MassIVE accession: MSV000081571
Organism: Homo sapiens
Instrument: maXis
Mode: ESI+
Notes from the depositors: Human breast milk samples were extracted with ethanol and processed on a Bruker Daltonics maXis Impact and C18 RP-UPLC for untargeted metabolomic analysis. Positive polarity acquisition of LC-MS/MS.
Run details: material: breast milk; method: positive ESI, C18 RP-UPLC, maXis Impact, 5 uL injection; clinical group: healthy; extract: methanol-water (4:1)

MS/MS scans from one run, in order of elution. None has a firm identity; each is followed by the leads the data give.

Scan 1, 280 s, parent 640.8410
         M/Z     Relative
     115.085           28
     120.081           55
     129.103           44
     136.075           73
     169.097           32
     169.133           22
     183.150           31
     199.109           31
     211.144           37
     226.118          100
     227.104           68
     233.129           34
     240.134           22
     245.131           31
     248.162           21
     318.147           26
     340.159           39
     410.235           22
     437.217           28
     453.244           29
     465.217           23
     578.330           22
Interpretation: Low-mass fragments fit 129.103 C6H13N2O+, 120.081 C8H10N+.

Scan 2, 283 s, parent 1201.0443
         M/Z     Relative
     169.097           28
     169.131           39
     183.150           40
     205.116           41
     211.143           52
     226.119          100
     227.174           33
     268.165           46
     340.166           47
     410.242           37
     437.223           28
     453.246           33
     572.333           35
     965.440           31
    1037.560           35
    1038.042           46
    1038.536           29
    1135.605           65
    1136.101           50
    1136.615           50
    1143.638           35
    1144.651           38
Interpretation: Low-mass fragments fit 169.097 C8H13N2O2+.

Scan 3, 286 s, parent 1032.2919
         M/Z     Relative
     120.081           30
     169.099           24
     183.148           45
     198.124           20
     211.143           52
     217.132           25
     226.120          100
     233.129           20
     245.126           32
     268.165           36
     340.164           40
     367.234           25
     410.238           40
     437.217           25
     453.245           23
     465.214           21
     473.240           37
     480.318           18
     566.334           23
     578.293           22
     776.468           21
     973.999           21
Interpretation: Low-mass fragments fit 120.081 C8H10N+.

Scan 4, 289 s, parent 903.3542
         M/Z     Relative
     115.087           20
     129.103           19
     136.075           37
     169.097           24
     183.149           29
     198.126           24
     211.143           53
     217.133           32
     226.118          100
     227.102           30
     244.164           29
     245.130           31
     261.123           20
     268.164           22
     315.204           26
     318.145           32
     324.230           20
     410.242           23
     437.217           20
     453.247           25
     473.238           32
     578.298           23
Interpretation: Low-mass fragments fit 115.087 C5H11N2O+.

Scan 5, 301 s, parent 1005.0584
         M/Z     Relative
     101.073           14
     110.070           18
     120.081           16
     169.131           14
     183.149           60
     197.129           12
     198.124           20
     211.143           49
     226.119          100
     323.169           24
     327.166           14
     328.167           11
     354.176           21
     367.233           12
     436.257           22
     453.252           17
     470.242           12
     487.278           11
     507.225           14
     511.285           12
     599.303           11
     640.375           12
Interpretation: Low-mass fragments fit 120.081 C8H10N+.

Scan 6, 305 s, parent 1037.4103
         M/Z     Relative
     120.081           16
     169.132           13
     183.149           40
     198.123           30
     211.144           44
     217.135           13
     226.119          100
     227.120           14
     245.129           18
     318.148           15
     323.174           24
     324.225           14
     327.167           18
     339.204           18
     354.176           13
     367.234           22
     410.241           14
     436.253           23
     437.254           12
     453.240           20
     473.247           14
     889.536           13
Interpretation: Low-mass fragments fit 120.081 C8H10N+.
